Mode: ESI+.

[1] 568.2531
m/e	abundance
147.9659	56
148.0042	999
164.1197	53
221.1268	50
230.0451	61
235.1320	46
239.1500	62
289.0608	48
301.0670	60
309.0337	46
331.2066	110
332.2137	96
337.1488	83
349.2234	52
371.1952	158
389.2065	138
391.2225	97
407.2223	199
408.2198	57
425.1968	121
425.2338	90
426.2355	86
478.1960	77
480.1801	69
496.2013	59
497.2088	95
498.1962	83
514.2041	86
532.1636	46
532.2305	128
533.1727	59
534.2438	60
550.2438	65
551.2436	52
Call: Mass differences fit 2 H2O to 532.2305. Fragments: 550.2438 C26H41NNaO8S+, 514.2041 C22H37NNaO9S+, 349.2234 C17H33O7+, 239.1500 C10H23O6+. Ion formula probably C26H43NNaO9S+. tR 159 s.

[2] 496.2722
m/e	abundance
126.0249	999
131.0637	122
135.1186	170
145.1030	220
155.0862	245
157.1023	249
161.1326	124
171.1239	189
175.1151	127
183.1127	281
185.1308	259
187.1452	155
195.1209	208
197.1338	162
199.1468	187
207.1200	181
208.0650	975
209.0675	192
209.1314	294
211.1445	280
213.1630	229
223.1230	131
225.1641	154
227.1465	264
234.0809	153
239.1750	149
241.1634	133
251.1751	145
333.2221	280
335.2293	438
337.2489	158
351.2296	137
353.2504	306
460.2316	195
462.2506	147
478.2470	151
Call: Main product ions: 353.2504 C21H37O2S+, 209.1314 C16H17+, 208.0650 C7H14NO4S+. Ion formula C26H42NO6S+; adduct and structure open. tR 200 s.

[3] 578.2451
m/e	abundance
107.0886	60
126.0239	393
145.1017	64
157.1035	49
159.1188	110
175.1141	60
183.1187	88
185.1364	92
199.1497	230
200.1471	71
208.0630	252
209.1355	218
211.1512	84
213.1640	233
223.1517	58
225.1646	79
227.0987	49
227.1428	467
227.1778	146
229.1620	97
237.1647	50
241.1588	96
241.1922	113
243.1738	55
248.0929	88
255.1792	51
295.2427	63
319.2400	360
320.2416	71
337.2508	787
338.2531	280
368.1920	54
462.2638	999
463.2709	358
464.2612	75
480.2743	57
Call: Peaks explained: 337.2508 C24H33O+, 227.1428 C16H19O+. Tentatively 3-Sulfocholyltaurine, CC(CCC(=O)NCCS(=O)(=O)O)C1CCC2C3C(O)CC4CC(OS(=O)(=O)O)CCC4(C)C3CC(O)C12C or a related isomer (C26H45NO10S2, [M+H-H2O]+). tR 189 s.
Possible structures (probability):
  13% 3-Sulfocholyltaurine, CC(CCC(=O)NCCS(=O)(=O)O)C1CCC2C3C(O)CC4CC(OS(=O)(=O)O)CCC4(C)C3CC(O)C12C as [M+H-H2O]+
  7% CC(CCC(=O)NCCS(=O)(=O)O)C1CCC2C3C(OS(=O)(=O)O)CC4CC(O)CCC4(C)C3CC(O)C12C as [M+H-H2O]+
  6% CC(CCC(=O)NCCS(=O)(=O)O)C1CCC2C3C(O)C=C4CC(OS(=O)(=O)O)CCC4(C)C3CCC12C as [M+H]+
  74% something else

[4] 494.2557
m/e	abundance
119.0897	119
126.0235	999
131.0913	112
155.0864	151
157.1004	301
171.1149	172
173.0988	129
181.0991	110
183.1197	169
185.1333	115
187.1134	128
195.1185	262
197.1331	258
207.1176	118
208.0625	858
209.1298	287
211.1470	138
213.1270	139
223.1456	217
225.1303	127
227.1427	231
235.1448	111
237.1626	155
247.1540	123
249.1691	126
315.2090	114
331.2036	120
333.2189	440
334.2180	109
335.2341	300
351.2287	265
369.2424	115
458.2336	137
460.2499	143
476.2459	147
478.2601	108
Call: Mass differences fit H2O to 476.2459, 2 H2O to 458.2336. Fragment formulas: 333.2189 C24H29O+, 208.0625 C7H14NO4S+, 157.1004 C12H13+. Ion formula C26H40NO6S+; adduct and structure open. Class: Steroids and steroid derivatives. tR 187 s.

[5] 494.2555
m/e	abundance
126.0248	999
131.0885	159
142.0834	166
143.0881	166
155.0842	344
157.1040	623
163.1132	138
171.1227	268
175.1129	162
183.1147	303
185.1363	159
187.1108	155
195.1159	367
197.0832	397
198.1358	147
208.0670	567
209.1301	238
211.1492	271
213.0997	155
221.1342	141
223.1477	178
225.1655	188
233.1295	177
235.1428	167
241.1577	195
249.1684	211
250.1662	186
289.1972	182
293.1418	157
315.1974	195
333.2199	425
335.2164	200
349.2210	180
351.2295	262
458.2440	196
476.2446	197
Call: Mass differences fit H2O to 476.2446. Fragment formulas: 333.2199 C24H29O+, 211.1492 C16H19+, 197.0832 C7H17O4S+, 195.1159 C15H15+, 157.1040 C9H17S+, 155.0842 C12H11+. Ion formula probably C26H40NO6S+. tR 170 s.

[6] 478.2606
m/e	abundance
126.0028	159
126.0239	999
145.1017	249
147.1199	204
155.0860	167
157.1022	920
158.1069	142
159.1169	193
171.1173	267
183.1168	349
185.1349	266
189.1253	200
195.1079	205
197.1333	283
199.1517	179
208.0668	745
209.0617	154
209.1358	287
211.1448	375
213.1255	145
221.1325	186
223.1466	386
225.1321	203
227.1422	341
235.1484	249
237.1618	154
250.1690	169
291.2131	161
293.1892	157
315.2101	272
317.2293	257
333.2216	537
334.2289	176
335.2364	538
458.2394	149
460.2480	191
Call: Mass differences fit H2O to 460.2480. Assigned ions: 335.2364 C24H31O+, 227.1422 C16H19O+, 223.1466 C17H19+, 209.1358 C13H21S+, 183.1168 C14H15+, 157.1022 C12H13+. Ion formula C26H40NO5S+; adduct and structure open. tR 178 s.

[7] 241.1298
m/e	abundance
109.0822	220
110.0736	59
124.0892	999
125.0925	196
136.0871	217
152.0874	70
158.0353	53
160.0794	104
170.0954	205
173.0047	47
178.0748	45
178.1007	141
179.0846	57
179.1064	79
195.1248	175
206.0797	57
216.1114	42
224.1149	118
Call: Mass differences fit CH2O2 to 195.1248. Assigned ions: 195.1248 C9H15N4O+, 136.0871 C7H10N3+. Likely formula C10H16N4O3 ([M+H]+, ion C10H17N4O3+). tR 96 s.

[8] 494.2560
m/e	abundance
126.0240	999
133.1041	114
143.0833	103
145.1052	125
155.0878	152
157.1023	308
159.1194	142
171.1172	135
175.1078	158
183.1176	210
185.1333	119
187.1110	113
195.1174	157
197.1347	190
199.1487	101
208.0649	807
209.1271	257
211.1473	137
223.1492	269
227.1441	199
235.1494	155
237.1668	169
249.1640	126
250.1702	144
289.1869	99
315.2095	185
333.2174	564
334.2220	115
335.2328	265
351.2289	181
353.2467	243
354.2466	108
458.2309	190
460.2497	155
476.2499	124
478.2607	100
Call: Fragment formulas: 353.2467 C24H33O2+, 227.1441 C16H19O+, 223.1492 C17H19+, 208.0649 C7H14NO4S+, 183.1176 C14H15+, 157.1023 C12H13+. Ion formula C26H40NO6S+; adduct and structure open. tR 182 s.

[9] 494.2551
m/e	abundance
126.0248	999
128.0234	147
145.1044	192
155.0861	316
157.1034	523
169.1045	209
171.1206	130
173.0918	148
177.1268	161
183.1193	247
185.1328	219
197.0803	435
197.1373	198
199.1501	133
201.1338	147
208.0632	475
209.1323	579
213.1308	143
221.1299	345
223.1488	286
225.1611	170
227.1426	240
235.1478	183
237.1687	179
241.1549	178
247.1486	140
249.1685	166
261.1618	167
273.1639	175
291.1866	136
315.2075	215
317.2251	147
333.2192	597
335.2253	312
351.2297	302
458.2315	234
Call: Fragment formulas: 333.2192 C24H29O+, 209.1323 C16H17+, 208.0632 C7H14NO4S+, 157.1034 C9H17S+. Ion formula probably C26H40NO6S+. tR 171 s.

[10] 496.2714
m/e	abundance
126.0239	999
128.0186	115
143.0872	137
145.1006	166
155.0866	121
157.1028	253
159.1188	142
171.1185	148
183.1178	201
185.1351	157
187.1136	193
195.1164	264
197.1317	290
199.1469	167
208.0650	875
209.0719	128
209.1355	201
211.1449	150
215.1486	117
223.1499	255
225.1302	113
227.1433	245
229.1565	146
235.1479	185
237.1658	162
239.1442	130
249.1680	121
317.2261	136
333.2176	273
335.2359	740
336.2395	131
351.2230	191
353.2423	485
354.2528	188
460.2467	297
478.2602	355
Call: Mass differences fit H2O to 478.2602. Assigned ions: 478.2602 C26H40NO5S+, 335.2359 C24H31O+, 227.1433 C16H19O+, 208.0650 C7H14NO4S+, 197.1317 C15H17+, 195.1164 C15H15+. Ion formula C26H42NO6S+; adduct and structure open. Class: Steroids and steroid derivatives. tR 183 s.

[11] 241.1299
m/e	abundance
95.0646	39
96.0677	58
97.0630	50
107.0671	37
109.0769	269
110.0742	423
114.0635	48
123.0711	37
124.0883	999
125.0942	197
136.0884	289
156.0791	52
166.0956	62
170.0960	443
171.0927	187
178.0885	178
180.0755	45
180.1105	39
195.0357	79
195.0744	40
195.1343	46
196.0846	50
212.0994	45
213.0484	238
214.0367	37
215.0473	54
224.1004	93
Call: Ion formula probably C10H17N4O3+. This scan alone may not settle the call. tR 25 s.

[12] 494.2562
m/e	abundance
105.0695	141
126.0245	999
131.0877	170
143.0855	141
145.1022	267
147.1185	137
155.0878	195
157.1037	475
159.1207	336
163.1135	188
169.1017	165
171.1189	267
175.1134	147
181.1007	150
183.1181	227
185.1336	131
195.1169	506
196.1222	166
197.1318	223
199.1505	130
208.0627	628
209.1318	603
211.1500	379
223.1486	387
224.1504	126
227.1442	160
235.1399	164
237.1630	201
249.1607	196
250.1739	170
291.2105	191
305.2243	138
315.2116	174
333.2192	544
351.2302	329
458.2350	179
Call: Mass differences fit 2 H2O to 458.2350. Main product ions: 333.2192 C24H29O+, 223.1486 C17H19+, 209.1318 C16H17+, 208.0627 C7H14NO4S+, 195.1169 C15H15+, 157.1037 C9H17S+. Ion formula C26H40NO6S+; adduct and structure open. Class: Steroids and steroid derivatives. tR 194 s.

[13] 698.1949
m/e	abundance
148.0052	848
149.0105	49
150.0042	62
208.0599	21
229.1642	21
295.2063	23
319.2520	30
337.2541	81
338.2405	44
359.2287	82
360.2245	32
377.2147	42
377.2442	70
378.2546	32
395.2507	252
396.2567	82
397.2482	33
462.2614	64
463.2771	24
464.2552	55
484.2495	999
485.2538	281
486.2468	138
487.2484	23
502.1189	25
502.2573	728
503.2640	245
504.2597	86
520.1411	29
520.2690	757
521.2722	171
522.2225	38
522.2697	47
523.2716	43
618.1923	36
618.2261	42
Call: No formula scored well. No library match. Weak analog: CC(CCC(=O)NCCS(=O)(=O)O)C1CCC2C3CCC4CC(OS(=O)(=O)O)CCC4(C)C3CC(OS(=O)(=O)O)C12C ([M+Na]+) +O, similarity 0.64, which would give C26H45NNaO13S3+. tR 190 s.

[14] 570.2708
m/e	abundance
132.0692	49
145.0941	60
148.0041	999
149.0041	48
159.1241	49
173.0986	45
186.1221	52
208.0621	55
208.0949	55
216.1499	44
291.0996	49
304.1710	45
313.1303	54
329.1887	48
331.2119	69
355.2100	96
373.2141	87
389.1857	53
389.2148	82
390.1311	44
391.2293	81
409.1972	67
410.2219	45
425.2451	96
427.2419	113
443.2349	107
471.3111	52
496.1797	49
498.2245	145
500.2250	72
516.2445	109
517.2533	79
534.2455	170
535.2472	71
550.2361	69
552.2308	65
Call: Likely formula C26H45NO9S ([M+Na]+, ion C26H45NNaO9S+). Class: Steroids and steroid derivatives. Another ion of the same compound would help confirm this. tR 164 s.

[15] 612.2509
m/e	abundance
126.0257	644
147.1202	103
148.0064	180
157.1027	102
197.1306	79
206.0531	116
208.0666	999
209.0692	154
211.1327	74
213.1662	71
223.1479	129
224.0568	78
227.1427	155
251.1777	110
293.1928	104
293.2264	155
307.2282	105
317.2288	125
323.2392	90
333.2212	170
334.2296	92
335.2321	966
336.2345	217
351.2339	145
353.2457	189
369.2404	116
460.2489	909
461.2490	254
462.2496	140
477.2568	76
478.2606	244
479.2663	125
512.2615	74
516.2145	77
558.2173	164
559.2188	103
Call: Mass differences fit 3 H2O to 558.2173. Fragment formulas: 558.2173 C26H40NO8S2+, 353.2457 C24H33O2+, 333.2212 C24H29O+, 148.0064 C4H6NO3S+. Ion formula probably C26H46NO11S2+. tR 180 s.

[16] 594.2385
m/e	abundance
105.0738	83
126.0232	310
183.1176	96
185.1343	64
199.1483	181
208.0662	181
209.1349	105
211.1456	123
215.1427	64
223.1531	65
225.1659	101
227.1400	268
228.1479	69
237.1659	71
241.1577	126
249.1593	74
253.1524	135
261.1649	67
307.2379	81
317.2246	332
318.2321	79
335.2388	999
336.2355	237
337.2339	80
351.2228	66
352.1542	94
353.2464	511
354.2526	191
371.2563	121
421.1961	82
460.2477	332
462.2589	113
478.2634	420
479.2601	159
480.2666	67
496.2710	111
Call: Ion formula probably C26H44NO10S2+. Class: Steroids and steroid derivatives. This scan alone may not settle the call. tR 196 s.

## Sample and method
Source given for the study: animalia
Mass spectrometer: maXis
Preparation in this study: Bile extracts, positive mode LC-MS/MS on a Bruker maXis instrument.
Material: bile
Method: positive mode LC-MS/MS, maXis
Title: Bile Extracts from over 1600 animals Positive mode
